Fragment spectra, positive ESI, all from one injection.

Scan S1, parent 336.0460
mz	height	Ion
70.0725	47
71.0866	47	C5H11+
81.0746	47
84.0856	47
95.0882	94
97.0329	607
99.0546	47
107.0838	47
124.0400	999	C6H6NO2+
127.0362	47
128.0471	47
129.0557	47	C6H9O3+
130.0906	47
133.1003	94
140.0547	47
144.0745	47
175.1137	47
187.0327	47
204.0601	47
205.1355	47
206.0966	47
226.1447	47
Interpretation: Tentatively nicotinate mononucleotide, O=C([O-])c1ccc[n+](C2OC(COP(=O)(O)O)C(O)C2O)c1 (C11H14NO9P, [M+H]+). RT 7.5 min.
Candidates for C11H14NO9P [M+H]+, with the chance of each: nicotinate mononucleotide, O=C([O-])c1ccc[n+](C2OC(COP(=O)(O)O)C(O)C2O)c1, p=0.58 | O=C(OC1OC(COP(=O)(O)O)C(O)C1O)c1cccnc1, p=0.12 | something else, p=0.30

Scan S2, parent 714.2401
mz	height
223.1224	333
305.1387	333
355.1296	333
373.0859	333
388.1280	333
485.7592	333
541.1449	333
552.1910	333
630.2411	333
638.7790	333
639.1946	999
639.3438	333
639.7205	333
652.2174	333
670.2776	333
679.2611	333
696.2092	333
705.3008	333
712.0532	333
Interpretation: Best ion formula, uncertain: C26H45NNaO20+. Another ion of the same compound would help confirm this. RT 7.5 min.

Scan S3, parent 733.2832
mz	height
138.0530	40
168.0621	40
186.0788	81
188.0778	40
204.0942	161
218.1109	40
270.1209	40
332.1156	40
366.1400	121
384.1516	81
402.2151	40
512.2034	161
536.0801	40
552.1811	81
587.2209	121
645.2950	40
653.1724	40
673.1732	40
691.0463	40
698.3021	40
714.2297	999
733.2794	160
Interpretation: Best ion formula, uncertain: C28H49N2O20+. Another ion of the same compound would help confirm this. Much of the strong signal is not assigned to this ion. RT 7.5 min.

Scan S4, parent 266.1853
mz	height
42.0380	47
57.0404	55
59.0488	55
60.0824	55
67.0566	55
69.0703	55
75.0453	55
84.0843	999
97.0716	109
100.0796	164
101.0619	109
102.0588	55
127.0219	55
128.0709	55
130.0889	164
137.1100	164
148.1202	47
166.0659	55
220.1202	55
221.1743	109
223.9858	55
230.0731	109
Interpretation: Best ion formula, uncertain: C14H24N3O2+. The call may need more than this one scan. Much of the strong signal is not assigned to this ion. RT 7.5 min.

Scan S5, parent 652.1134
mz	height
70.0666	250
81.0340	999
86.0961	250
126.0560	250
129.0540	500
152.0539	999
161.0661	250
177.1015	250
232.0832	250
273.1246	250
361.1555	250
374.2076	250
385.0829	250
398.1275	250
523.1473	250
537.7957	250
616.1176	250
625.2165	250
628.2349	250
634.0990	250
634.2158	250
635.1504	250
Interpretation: Best ion formula, uncertain: C20H28N7O14P2+. The spectrum may be mixed. RT 7.5 min.

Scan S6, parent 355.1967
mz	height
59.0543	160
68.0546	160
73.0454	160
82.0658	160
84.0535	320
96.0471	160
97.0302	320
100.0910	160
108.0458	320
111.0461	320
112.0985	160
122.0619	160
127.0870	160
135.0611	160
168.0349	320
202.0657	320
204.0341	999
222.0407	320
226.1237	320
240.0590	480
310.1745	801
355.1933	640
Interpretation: Small ions: 111.0461 C6H7O2+, 82.0658 C5H8N+. No formula scored well. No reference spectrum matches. RT 7.5 min.

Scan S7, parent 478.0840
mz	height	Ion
97.0288	21
126.0230	21
159.0290	69
204.0341	134	C7H10NO4S+
248.0188	21
266.0325	291
284.0450	999
302.0562	80	C8H16NO9S+ (C6H8O6 lost)
380.1302	21
460.0704	68
Interpretation: Best ion formula, uncertain: C14H24NO15S+. RT 7.5 min.
Candidates for C14H23NO15S [M+H]+, with the chance of each: chondroitin 4'-sulfate, CC(=O)NC1C(O)OC(CO)C(OS(=O)(=O)O)C1OC1OC(C(=O)O)C(O)C(O)C1O, p=0.21 | dermatan 6'-sulfate, CC(=O)NC1C(O)OC(COS(=O)(=O)O)C(O)C1OC1OC(C(=O)O)C(O)C(O)C1O, p=0.04 | something else, p=0.75

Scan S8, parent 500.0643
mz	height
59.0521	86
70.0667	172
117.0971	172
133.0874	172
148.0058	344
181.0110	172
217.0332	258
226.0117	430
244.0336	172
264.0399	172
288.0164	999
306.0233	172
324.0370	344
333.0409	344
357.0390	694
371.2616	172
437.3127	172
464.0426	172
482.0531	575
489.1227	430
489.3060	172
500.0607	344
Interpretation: Mass differences fit C6H8O6 to 324.0370. Small ions: 70.0667 C4H8N+. No formula scored well. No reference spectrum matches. RT 7.5 min.

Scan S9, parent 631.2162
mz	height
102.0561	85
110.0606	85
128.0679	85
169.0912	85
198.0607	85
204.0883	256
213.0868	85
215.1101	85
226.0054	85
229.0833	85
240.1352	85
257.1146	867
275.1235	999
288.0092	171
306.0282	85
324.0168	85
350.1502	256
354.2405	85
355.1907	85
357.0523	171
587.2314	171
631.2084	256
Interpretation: Mass differences fit CO2 to 587.2314. Small ions: 102.0561 C4H8NO2+. Ranked ion formulas (unconfirmed): C23H39N2O18+ 0.14. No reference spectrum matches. RT 7.5 min.

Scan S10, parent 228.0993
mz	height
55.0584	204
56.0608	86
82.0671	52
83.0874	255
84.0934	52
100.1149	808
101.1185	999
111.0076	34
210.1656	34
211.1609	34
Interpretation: Small ions: 83.0874 C6H11+, 82.0671 C5H8N+. No formula scored well. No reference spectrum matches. RT 7.5 min.

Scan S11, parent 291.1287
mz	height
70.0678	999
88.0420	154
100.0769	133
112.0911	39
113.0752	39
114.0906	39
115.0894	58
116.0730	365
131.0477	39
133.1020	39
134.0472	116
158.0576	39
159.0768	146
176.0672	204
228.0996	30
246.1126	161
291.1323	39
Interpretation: Ion formula C10H19N4O6+; adduct and structure open. Much of the strong signal is not assigned to this ion. RT 7.5 min.

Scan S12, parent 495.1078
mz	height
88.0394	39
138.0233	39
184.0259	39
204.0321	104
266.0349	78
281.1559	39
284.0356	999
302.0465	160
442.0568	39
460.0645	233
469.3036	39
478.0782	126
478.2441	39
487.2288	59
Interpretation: Ranked ion formulas (unconfirmed): C17H23N2O15+ 0.42; C14H27N2O15S+ 0.19. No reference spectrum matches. The spectrum may be mixed. RT 7.5 min.

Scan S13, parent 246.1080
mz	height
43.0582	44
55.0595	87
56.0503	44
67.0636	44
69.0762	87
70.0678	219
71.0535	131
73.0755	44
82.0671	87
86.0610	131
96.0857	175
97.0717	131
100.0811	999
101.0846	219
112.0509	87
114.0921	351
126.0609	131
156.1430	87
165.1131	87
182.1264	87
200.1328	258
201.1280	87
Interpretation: Small ions: 86.0610 C4H8NO+, 82.0671 C5H8N+. No formula scored well. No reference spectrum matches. RT 7.5 min.

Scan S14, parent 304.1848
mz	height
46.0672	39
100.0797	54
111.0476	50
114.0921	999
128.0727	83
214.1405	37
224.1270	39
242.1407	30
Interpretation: Ranked ion formulas (unconfirmed): C13H26N3O5+ 0.33. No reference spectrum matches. RT 7.5 min.

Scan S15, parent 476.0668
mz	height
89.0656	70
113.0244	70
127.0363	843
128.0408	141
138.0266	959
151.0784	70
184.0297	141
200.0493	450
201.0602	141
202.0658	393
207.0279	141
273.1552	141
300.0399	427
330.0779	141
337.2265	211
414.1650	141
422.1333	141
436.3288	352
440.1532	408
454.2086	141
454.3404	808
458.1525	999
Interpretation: Mass differences fit C6H8O6 to 300.0399. Small ions: 113.0244 C5H5O3+. No formula scored well. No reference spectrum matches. RT 7.5 min.

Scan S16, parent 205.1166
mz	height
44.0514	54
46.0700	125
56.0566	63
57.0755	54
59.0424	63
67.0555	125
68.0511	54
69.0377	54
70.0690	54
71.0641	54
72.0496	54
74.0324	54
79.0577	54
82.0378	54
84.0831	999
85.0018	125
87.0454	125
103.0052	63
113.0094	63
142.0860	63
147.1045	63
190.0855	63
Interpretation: Best ion formula, uncertain: C8H17N2O4+. Much of the strong signal is not assigned to this ion. RT 7.5 min.

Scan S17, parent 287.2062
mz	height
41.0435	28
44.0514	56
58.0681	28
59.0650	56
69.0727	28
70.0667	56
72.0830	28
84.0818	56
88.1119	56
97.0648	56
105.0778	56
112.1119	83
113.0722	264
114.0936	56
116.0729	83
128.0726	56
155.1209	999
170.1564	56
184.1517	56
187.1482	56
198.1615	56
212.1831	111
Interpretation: Small ions: 113.0722 C5H9N2O+, 112.1119 C7H14N+, 88.1119 C5H14N+, 84.0818 C5H10N+, 70.0667 C4H8N+. No formula scored well. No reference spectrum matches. RT 7.5 min.

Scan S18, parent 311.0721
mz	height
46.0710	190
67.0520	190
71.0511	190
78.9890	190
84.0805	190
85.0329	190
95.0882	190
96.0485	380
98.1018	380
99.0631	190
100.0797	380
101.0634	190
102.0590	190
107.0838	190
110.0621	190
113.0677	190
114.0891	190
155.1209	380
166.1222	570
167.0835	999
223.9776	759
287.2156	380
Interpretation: Small ions: 110.0621 C6H8NO+, 84.0805 C5H10N+, 71.0511 C4H7O+. No formula scored well. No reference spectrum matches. The spectrum may be mixed. RT 7.5 min.

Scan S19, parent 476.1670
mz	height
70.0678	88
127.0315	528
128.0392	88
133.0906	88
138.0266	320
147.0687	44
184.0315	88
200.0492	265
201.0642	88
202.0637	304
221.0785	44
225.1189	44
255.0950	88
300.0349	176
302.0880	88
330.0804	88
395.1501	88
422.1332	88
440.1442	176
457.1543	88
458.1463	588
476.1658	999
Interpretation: No formula scored well. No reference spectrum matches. RT 7.5 min.

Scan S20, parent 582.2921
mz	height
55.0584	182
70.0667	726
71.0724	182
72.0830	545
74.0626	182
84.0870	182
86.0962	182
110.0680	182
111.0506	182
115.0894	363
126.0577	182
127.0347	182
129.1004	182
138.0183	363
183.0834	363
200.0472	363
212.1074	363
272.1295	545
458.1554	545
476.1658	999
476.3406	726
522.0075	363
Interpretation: Small ions: 86.0962 C5H12N+, 70.0667 C4H8N+. No formula scored well. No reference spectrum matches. The spectrum may be mixed. RT 7.5 min.

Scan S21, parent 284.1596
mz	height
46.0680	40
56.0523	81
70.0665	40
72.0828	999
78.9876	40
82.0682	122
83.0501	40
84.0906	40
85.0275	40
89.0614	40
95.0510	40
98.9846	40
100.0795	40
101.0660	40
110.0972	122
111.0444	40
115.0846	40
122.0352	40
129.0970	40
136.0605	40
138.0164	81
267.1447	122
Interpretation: Small ions: 72.0828 C4H10N+. Ranked ion formulas (unconfirmed): C13H22N3O4+ 0.38. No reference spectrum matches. RT 7.5 min.

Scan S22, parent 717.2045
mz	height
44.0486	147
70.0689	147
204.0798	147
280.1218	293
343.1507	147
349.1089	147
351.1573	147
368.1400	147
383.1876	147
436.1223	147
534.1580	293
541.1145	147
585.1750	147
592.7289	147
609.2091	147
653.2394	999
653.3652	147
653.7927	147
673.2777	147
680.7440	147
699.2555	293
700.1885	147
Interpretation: Mass differences fit NH3 to 700.1885, C5H8O4 to 585.1750. Small ions: 44.0486 C2H6N+. No formula scored well. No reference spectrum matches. RT 7.5 min.

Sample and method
Organism: Haliotis discus hannai
MS platform: ABI Sciex 5600 TripleTOF
Run details: method: positive ion mode, HILIC; material: hepatopancreas; acclimation: 30 °C for 62 days; treatment: 31 °C acute heat for 3 hours; chromatography: HILIC; Acquity UPLC BEH Amide (100 x 2.1mm, 1.7µm); heat exposure: group H exposure to 31°C for 3hours
Study: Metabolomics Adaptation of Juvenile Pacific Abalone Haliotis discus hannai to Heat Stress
